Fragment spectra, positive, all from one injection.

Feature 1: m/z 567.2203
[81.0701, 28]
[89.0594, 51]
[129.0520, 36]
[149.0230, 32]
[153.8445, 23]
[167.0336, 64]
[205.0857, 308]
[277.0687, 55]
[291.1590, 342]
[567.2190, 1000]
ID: Ion C29H36NaO10+, likely [M+Na]+ of C29H36O10; structure open. Estimated probability 0.80. RT 611 s.
Peaks: 567.2190 C29H36NaO10+ precursor; 291.1590 C17H23O4+; 277.0687 C12H14NaO6+; 205.0857 C12H13O3+; 167.0336 C8H7O4+; 149.0230 C8H5O3+; 129.0520 C4H10NaO3+; 89.0594 C4H9O2+; 81.0701 C6H9+

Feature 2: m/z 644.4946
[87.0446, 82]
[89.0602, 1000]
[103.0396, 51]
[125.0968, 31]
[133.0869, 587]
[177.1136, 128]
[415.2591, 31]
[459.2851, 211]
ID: Ion C32H70NO11+, likely [M+NH4]+ of C32H66O11; structure open. Likely class: Organooxygen compounds. A better scan would help confirm this. Estimated probability 0.90. RT 617 s.
Peaks: 133.0869 C6H13O3+; 103.0396 C4H7O3+; 89.0602 C4H9O2+; 87.0446 C4H7O2+
Possible structures for C32H66O11 [M+NH4]+ (probability): CCCCCCCCCCCCOCCOCCOCCOCCOCCOCCOCCOCCOCCOCCO, p=26%; CCCCCCOCCOCCOCCOCCOCCOCCOCCOCCOCCOCCOCCCCCC, p=9%; none of these, p=65%

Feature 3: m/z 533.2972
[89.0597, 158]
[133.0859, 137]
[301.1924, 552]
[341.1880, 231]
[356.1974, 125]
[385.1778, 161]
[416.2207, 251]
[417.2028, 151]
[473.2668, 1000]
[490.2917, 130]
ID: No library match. No confident formula. Mass differences fit HNCO to 490.2917. Fragments with one fitting formula: 133.0859 C6H13O3+, 89.0597 C4H9O2+. Often a marker: 89.0597 (polyethylene glycol unit); isomers are possible. RT 614 s.

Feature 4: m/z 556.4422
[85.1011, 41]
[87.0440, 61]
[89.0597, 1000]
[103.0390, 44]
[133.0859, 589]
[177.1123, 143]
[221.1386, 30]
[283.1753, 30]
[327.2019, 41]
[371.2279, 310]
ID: Likely Octaethylene glycol monododecyl ether, CCCCCCCCCCCCOCCOCCOCCOCCOCCOCCOCCOCCO or a close isomer (C28H58O9, [M+NH4]+). Likely class: Organooxygen compounds. Estimated probability 0.71. RT 632 s.
Peaks: 371.2279 C16H35O9+ loss of C12H27N; 327.2019 C14H31O8+; 177.1123 C8H17O4+; 133.0859 C6H13O3+; 103.0390 C4H7O3+; 89.0597 C4H9O2+; 87.0440 C4H7O2+; 85.1011 C6H13+
Possible structures for C28H58O9 [M+NH4]+ (probability): Octaethylene glycol monododecyl ether, CCCCCCCCCCCCOCCOCCOCCOCCOCCOCCOCCOCCO, p=71%; none of these, p=29%

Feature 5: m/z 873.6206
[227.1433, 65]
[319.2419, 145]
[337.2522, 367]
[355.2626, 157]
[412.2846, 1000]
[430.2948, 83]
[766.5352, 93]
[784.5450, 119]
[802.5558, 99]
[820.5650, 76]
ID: Tentatively CC(CCC(=O)OC1CCC2(C)C(C1)CC(O)C1C2CC(O)C2(C)C(C(C)CCC(=O)NCC(=O)O)CCC12)C1CCC2C3C(O)CC4CC(O)CCC4(C)C3CC(O)C12C or a related isomer (C50H81NO10, [M+NH4]+). Likely class: Steroids and steroid derivatives. Estimated probability 0.52. RT 621 s.
Peaks: 430.2948 C26H40NO4+; 412.2846 C26H38NO3+; 355.2626 C24H35O2+; 337.2522 C24H33O+; 319.2419 C24H31+; 227.1433 C16H19O+
Possible structures for C50H81NO10 [M+NH4]+ (probability): CC(CCC(=O)OC1CCC2(C)C(C1)CC(O)C1C2CC(O)C2(C)C(C(C)CCC(=O)NCC(=O)O)CCC12)C1CCC2C3C(O)CC4CC(O)CCC4(C)C3CC(O)C12C, p=29%; CC(CCC(=O)NCC(=O)OC1CCC2(C)C(C1)CC(O)C1C2CC(O)C2(C)C(C(C)CCC(=O)O)CCC12)C1CCC2C3C(O)CC4CC(O)CCC4(C)C3CC(O)C12C, p=23%; none of these, p=48%

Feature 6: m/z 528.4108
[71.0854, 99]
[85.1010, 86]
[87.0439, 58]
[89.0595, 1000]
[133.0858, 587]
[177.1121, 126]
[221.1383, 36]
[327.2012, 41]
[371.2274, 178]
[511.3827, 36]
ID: Tentatively CCCCCCCCCCOCCOCCOCCOCCOCCOCCOCCOCCO or a related isomer (C26H54O9, [M+NH4]+). Likely class: Organooxygen compounds. Estimated probability 0.70. RT 610 s.
Peaks: 371.2274 C16H35O9+ loss of C10H23N; 327.2012 C14H31O8+; 177.1121 C8H17O4+; 133.0858 C6H13O3+; 89.0595 C4H9O2+; 87.0439 C4H7O2+; 85.1010 C6H13+; 71.0854 C5H11+
Possible structures for C26H54O9 [M+NH4]+ (probability): CCCCCCCCCCOCCOCCOCCOCCOCCOCCOCCOCCO, p=70%; none of these, p=30%

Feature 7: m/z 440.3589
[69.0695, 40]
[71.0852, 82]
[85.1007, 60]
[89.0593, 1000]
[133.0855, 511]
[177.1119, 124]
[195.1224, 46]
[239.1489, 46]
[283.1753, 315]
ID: Tentatively CCCCCCCCCCOCCOCCOCCOCCOCCOCCO or a related isomer (C22H46O7, [M+NH4]+). Likely class: Organooxygen compounds. Estimated probability 0.62. RT 612 s.
Peaks: 283.1753 C12H27O7+ loss of C10H23N; 239.1489 C10H23O6+; 195.1224 C8H19O5+; 177.1119 C8H17O4+; 133.0855 C6H13O3+; 89.0593 C4H9O2+; 85.1007 C6H13+; 71.0852 C5H11+; 69.0695 C5H9+
Possible structures for C22H46O7 [M+NH4]+ (probability): CCCCCCCCCCOCCOCCOCCOCCOCCOCCO, p=62%; CC(C)CCCCCCCOCCOCCOCCOCCOCCOCCO, p=6%; none of these, p=32%

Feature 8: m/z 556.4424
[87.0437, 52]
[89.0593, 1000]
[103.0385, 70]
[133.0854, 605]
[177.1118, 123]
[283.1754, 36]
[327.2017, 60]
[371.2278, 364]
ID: Likely Octaethylene glycol monododecyl ether, CCCCCCCCCCCCOCCOCCOCCOCCOCCOCCOCCOCCO or a close isomer (C28H58O9, [M+NH4]+). Likely class: Organooxygen compounds. Estimated probability 0.71. RT 611 s.
Peaks: 371.2278 C16H35O9+ loss of C12H27N; 327.2017 C14H31O8+; 177.1118 C8H17O4+; 133.0854 C6H13O3+; 103.0385 C4H7O3+; 89.0593 C4H9O2+; 87.0437 C4H7O2+
Possible structures for C28H58O9 [M+NH4]+ (probability): Octaethylene glycol monododecyl ether, CCCCCCCCCCCCOCCOCCOCCOCCOCCOCCOCCOCCO, p=71%; none of these, p=29%

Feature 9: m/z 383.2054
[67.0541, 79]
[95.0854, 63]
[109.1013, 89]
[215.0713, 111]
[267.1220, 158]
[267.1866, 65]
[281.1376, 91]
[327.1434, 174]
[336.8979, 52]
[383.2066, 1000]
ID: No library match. No confident formula. Mass differences fit C4H8 to 327.1434. Fragments with one fitting formula: 109.1013 C8H13+, 95.0854 C7H11+, 67.0541 C5H7+. RT 620 s.

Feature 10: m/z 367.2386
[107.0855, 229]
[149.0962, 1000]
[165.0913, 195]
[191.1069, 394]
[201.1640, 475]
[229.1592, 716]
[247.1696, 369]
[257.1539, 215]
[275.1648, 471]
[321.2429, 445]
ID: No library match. Formula candidates: C23H31N2O2+ (83% of fragment height). Fragments with one fitting formula: 165.0913 C10H13O2+, 149.0962 C10H13O+, 107.0855 C8H11+. RT 626 s.

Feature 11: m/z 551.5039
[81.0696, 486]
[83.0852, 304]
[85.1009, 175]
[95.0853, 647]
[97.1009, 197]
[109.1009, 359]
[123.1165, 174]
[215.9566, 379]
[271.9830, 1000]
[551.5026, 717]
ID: Best ion formula, uncertain: C35H67O4+. A better scan would help confirm this. Estimated probability 0.69. RT 615 s.
Peaks: 551.5026 C35H67O4+ precursor; 123.1165 C9H15+; 109.1009 C8H13+; 97.1009 C7H13+; 95.0853 C7H11+; 85.1009 C6H13+; 83.0852 C6H11+; 81.0696 C6H9+

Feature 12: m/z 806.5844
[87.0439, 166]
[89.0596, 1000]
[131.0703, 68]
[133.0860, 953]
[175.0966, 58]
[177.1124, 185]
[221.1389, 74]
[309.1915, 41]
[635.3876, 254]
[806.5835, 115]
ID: Ion C39H84NO15+, likely [M+NH4]+ of C39H80O15; structure open. Likely class: Organooxygen compounds. Estimated probability 0.74. RT 622 s.
Peaks: 806.5835 C39H84NO15+ precursor; 635.3876 C28H59O15+ loss of C11H25N; 309.1915 C14H29O7+; 221.1389 C10H21O5+; 177.1124 C8H17O4+; 175.0966 C8H15O4+; 133.0860 C6H13O3+; 131.0703 C6H11O3+; 89.0596 C4H9O2+; 87.0439 C4H7O2+
Possible structures for C39H80O15 [M+NH4]+ (probability): CCCCCCCCCCCOCCOCCOCCOCCOCCOCCOCCOCCOCCOCCOCCOCCOCCOCCO, p=30%; none of these, p=70%

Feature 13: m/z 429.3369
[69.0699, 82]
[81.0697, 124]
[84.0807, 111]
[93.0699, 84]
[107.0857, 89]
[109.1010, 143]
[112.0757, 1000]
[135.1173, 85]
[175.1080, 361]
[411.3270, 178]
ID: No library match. No confident formula. Mass differences fit H2O to 411.3270. Fragments with one fitting formula: 135.1173 C10H15+, 112.0757 C6H10NO+, 109.1010 C8H13+, 107.0857 C8H11+, 93.0699 C7H9+, 84.0807 C5H10N+, 81.0697 C6H9+, 69.0699 C5H9+. RT 606 s.

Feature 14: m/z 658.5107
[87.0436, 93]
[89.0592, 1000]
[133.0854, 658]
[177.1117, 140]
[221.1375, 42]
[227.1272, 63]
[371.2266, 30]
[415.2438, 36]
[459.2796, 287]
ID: Ion C33H72NO11+, likely [M+NH4]+ of C33H68O11; structure open. Likely class: Organooxygen compounds. Estimated probability 0.77. RT 606 s.
Peaks: 459.2796 C20H43O11+ loss of C13H29N; 227.1272 C12H19O4+; 221.1375 C10H21O5+; 177.1117 C8H17O4+; 133.0854 C6H13O3+; 89.0592 C4H9O2+; 87.0436 C4H7O2+
Possible structures for C33H68O11 [M+NH4]+ (probability): C13-Alcohol-10-ethoxylate, CCCCCCCCCCCCCOCCOCCOCCOCCOCCOCCOCCOCCOCCOCCO, p=23%; CCCCCCCCCCCC(C)OCCOCCOCCOCCOCCOCCOCCOCCOCCOCCO, p=20%; CC(C)CCCCCCCCCCOCCOCCOCCOCCOCCOCCOCCOCCOCCOCCO, p=5%; none of these, p=52%

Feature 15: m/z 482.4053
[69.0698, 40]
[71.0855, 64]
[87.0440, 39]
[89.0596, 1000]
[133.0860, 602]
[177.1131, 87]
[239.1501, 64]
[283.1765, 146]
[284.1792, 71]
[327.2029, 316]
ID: Ion C25H56NO7+, likely [M+NH4]+ of C25H52O7; structure open. Likely class: Organooxygen compounds. Estimated probability 0.89. RT 608 s.
Peaks: 71.0855 C5H11+
Possible structures for C25H52O7 [M+NH4]+ (probability): CCCCCCCCCCCCCOCCOCCOCCOCCOCCOCCO, p=28%; CCCCCCCCCCCC(C)OCCOCCOCCOCCOCCOCCO (in silico), p=6%; none of these, p=66%

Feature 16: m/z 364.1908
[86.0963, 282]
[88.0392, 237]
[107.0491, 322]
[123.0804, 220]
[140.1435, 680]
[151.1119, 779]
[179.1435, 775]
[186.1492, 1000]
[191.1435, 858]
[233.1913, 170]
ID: Best ion formula, uncertain: C23H26NO3+. A better scan would help confirm this. Estimated probability 0.77. RT 609 s.
Peaks: 191.1435 C13H19O+ loss of C10H7NO2; 179.1435 C12H19O+ loss of C11H7NO2; 151.1119 C10H15O+; 140.1435 C9H18N+; 123.0804 C8H11O+; 107.0491 C7H7O+; 88.0392 C3H6NO2+; 86.0963 C5H12N+

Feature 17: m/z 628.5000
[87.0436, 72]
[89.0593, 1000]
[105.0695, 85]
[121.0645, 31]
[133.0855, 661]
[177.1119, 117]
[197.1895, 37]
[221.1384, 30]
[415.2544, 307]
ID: Tentatively CCCCCCCCCCCCCCOCCOCCOCCOCCOCCOCCOCCOCCOCCO or a related isomer (C32H66O10, [M+NH4]+). Likely class: Organooxygen compounds. Estimated probability 0.65. RT 615 s.
Peaks: 415.2544 C18H39O10+; 177.1119 C8H17O4+; 133.0855 C6H13O3+; 105.0695 C8H9+; 89.0593 C4H9O2+; 87.0436 C4H7O2+
Possible structures for C32H66O10 [M+NH4]+ (probability): CCCCCCCCCCCCCCOCCOCCOCCOCCOCCOCCOCCOCCOCCO, p=65%; none of these, p=35%

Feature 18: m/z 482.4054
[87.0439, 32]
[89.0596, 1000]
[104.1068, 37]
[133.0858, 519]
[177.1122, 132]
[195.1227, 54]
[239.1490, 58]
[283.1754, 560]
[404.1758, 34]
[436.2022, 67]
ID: Ion C25H56NO7+, likely [M+NH4]+ of C25H52O7; structure open. Likely class: Organooxygen compounds. Estimated probability 0.87. RT 629 s.
Peaks: 283.1754 C12H27O7+ loss of C13H29N; 239.1490 C10H23O6+; 195.1227 C8H19O5+
Possible structures for C25H52O7 [M+NH4]+ (probability): CCCCCCCCCCCCCOCCOCCOCCOCCOCCOCCO, p=27%; CCCCCCCCCCCC(C)OCCOCCOCCOCCOCCOCCO (in silico), p=8%; none of these, p=65%

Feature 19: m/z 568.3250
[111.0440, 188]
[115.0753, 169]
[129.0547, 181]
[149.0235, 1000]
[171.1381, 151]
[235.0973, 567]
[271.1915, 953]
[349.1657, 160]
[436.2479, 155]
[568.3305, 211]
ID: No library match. Formula candidates: C26H51NO10P+ (98% of fragment height); C31H47NNaO7+ (98% of fragment height). Fragments with one fitting formula: 171.1381 C10H19O2+, 129.0547 C6H9O3+, 115.0753 C6H11O2+, 111.0440 C6H7O2+. RT 616 s.

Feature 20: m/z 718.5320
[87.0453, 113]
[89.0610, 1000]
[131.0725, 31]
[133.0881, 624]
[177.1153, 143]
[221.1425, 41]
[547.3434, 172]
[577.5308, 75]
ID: Best ion formula, uncertain: C35H76NO13+. RT 624 s.

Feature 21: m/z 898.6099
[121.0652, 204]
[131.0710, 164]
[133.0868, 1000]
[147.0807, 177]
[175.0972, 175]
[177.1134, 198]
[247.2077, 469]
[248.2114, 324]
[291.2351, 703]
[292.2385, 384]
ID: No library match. No confident formula. Fragments with one fitting formula: 131.0710 C6H11O3+, 121.0652 C8H9O+. RT 632 s.

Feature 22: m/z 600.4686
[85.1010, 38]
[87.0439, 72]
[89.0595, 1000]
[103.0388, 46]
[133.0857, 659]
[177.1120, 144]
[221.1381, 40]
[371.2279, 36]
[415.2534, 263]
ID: Likely Polidocanol, CCCCCCCCCCCCOCCOCCOCCOCCOCCOCCOCCOCCOCCO or a close isomer (C30H62O10, [M+NH4]+). Likely class: Organooxygen compounds. Estimated probability 0.86. RT 631 s.
Peaks: 415.2534 C18H39O10+ loss of C12H27N; 221.1381 C10H21O5+; 177.1120 C8H17O4+; 133.0857 C6H13O3+; 103.0388 C4H7O3+; 89.0595 C4H9O2+; 87.0439 C4H7O2+
Possible structures for C30H62O10 [M+NH4]+ (probability): Polidocanol, CCCCCCCCCCCCOCCOCCOCCOCCOCCOCCOCCOCCOCCO, p=86%; none of these, p=14%

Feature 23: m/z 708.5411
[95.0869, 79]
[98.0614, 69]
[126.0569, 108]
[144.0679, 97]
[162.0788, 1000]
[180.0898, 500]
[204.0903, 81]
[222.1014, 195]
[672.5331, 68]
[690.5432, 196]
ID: Ion formula C41H74NO8+; adduct and structure open. Much of the strong signal is not assigned to this ion. RT 632 s.

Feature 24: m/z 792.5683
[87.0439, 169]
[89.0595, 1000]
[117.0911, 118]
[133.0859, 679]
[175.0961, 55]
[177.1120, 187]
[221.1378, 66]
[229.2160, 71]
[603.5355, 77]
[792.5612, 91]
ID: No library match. No confident formula. Fragments with one fitting formula: 133.0859 C6H13O3+, 117.0911 C6H13O2+, 89.0595 C4H9O2+, 87.0439 C4H7O2+. Often a marker: 133.0859 (polyethylene glycol unit), 89.0595 (polyethylene glycol unit); isomers are possible. RT 607 s.

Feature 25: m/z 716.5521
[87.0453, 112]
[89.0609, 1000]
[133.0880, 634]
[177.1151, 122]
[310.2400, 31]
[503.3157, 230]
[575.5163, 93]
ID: Best ion formula, uncertain: C36H78NO12+. The call may need more than this one scan. RT 632 s.

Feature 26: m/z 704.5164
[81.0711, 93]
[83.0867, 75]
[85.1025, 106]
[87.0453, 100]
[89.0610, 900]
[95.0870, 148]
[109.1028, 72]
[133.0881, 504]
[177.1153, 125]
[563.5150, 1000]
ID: Ion formula C34H74NO13+; adduct and structure open. A better scan would help confirm this. RT 608 s.

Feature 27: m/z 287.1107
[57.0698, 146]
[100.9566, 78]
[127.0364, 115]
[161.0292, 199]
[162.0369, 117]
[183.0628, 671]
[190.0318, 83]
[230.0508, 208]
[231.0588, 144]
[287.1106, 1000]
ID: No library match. No confident formula. Fragments with one fitting formula: 57.0698 C4H9+. RT 608 s.

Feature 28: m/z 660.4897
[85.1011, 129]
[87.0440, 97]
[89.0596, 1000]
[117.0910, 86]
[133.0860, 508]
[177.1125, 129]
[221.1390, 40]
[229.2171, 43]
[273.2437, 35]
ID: Tentatively CCCCCCCCCCOCCOCCOCCOCCOCCOCCOCCOCCOCCOCCOCCO or a related isomer (C32H66O12, [M+NH4]+). Likely class: Organooxygen compounds. Estimated probability 0.59. RT 610 s.
Peaks: 229.2171 C14H29O2+; 221.1390 C10H21O5+; 177.1125 C8H17O4+; 133.0860 C6H13O3+; 117.0910 C6H13O2+; 89.0596 C4H9O2+; 87.0440 C4H7O2+; 85.1011 C6H13+
Possible structures for C32H66O12 [M+NH4]+ (probability): CCCCCCCCCCOCCOCCOCCOCCOCCOCCOCCOCCOCCOCCOCCO, p=59%; none of these, p=41%

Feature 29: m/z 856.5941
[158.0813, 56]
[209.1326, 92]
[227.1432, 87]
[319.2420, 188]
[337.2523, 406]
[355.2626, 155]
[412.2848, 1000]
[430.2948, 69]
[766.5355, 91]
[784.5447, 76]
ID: Tentatively CC(CCC(=O)OC1CCC2(C)C(C1)CC(O)C1C2CC(O)C2(C)C(C(C)CCC(=O)NCC(=O)O)CCC12)C1CCC2C3C(O)CC4CC(O)CCC4(C)C3CC(O)C12C or a related isomer (C50H81NO10, [M+H]+). Likely class: Steroids and steroid derivatives. Estimated probability 0.52. RT 620 s.
Peaks: 430.2948 C26H40NO4+; 412.2848 C26H38NO3+; 355.2626 C24H35O2+; 337.2523 C24H33O+; 319.2420 C24H31+; 227.1432 C16H19O+; 209.1326 C16H17+; 158.0813 C7H12NO3+
Possible structures for C50H81NO10 [M+H]+ (probability): CC(CCC(=O)OC1CCC2(C)C(C1)CC(O)C1C2CC(O)C2(C)C(C(C)CCC(=O)NCC(=O)O)CCC12)C1CCC2C3C(O)CC4CC(O)CCC4(C)C3CC(O)C12C, p=30%; CC(CCC(=O)NCC(=O)OC1CCC2(C)C(C1)CC(O)C1C2CC(O)C2(C)C(C(C)CCC(=O)O)CCC12)C1CCC2C3C(O)CC4CC(O)CCC4(C)C3CC(O)C12C, p=25%; none of these, p=45%

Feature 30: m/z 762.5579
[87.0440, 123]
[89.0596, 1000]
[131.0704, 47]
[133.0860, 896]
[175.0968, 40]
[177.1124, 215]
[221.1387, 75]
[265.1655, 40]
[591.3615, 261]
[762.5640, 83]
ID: Best ion formula, uncertain: C37H80NO14+. Likely class: Organooxygen compounds. Estimated probability 0.62. RT 623 s.
Peaks: 762.5640 C37H80NO14+ precursor; 221.1387 C10H21O5+; 177.1124 C8H17O4+; 175.0968 C8H15O4+; 133.0860 C6H13O3+; 131.0704 C6H11O3+; 89.0596 C4H9O2+; 87.0440 C4H7O2+
Possible structures for C37H76O14 [M+NH4]+ (probability): CCCCCCCCCCCOCCOCCOCCOCCOCCOCCOCCOCCOCCOCCOCCOCCOCCO, p=49%; none of these, p=51%

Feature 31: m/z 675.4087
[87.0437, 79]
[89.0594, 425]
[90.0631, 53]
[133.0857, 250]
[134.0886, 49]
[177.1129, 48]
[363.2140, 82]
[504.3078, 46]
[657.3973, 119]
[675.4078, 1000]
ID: Ion C36H60NaO10+, likely [M+Na]+ of C36H60O10; structure open. Estimated probability 0.78. RT 622 s.
Peaks: 675.4078 C36H60NaO10+ precursor; 657.3973 C36H58NaO9+ loss of H2O; 363.2140 C19H32NaO5+; 87.0437 C4H7O2+
Possible structures for C36H60O10 [M+Na]+ (probability): Fumihopaside A, CC(O)(C(=O)O)C1CCC2(C)C1CCC1(C)C2CCC2C3(C)CCC(O)C(C)(COC4OC(CO)C(O)C(O)C4O)C3CCC21C, p=12%; CC(C)(O)C1CCC(C)(C2C(O)CC3(C)C4CC(O)C5C(C)(C)C(OC6OC(CO)C(O)C(O)C6O)CCC56CC46CCC23C)O1, p=6%; none of these, p=82%

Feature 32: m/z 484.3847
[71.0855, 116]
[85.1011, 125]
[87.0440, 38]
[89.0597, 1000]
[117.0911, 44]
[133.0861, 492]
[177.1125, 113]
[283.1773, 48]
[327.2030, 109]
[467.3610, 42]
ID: Tentatively CCCCCCCCCCOCCOCCOCCOCCOCCOCCOCCO or a related isomer (C24H50O8, [M+NH4]+). Likely class: Organooxygen compounds. Estimated probability 0.67. RT 612 s.
Peaks: 177.1125 C8H17O4+; 133.0861 C6H13O3+; 117.0911 C6H13O2+; 89.0597 C4H9O2+; 85.1011 C6H13+; 71.0855 C5H11+
Possible structures for C24H50O8 [M+NH4]+ (probability): CCCCCCCCCCOCCOCCOCCOCCOCCOCCOCCO, p=67%; none of these, p=33%

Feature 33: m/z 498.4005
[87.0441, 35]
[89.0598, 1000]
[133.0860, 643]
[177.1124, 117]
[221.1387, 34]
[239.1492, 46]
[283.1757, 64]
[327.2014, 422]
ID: Tentatively CCCCCCCCCCCOCCOCCOCCOCCOCCOCCOCCO or a related isomer (C25H52O8, [M+NH4]+). Likely class: Organooxygen compounds. Estimated probability 0.67. RT 629 s.
Peaks: 327.2014 C14H31O8+ loss of C11H25N; 283.1757 C12H27O7+; 239.1492 C10H23O6+; 177.1124 C8H17O4+; 133.0860 C6H13O3+; 89.0598 C4H9O2+
Possible structures for C25H52O8 [M+NH4]+ (probability): CCCCCCCCCCCOCCOCCOCCOCCOCCOCCOCCO, p=67%; none of these, p=33%

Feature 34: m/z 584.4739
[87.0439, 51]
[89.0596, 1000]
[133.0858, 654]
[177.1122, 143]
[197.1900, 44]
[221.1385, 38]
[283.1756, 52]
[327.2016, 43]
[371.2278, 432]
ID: Tentatively CCCCCCCCCCCCCCOCCOCCOCCOCCOCCOCCOCCOCCO or a related isomer (C30H62O9, [M+NH4]+). Likely class: Organooxygen compounds. Estimated probability 0.59. RT 624 s.
Peaks: 371.2278 C16H35O9+; 327.2016 C14H31O8+; 283.1756 C12H27O7+; 197.1900 C13H25O+; 177.1122 C8H17O4+; 133.0858 C6H13O3+; 89.0596 C4H9O2+; 87.0439 C4H7O2+
Possible structures for C30H62O9 [M+NH4]+ (probability): CCCCCCCCCCCCCCOCCOCCOCCOCCOCCOCCOCCOCCO, p=59%; none of these, p=41%

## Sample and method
Organism: Burkholderia
Instrument: Orbitrap ID-X
Preparation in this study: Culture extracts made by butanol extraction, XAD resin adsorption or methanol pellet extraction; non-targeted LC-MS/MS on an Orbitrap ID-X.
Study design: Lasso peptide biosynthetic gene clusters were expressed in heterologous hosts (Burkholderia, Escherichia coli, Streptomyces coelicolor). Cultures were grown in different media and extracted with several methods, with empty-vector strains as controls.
Sample metadata: method: Orbitrap ID-X LC-MS/MS; medium: 2S4G; extract: butanol
Study: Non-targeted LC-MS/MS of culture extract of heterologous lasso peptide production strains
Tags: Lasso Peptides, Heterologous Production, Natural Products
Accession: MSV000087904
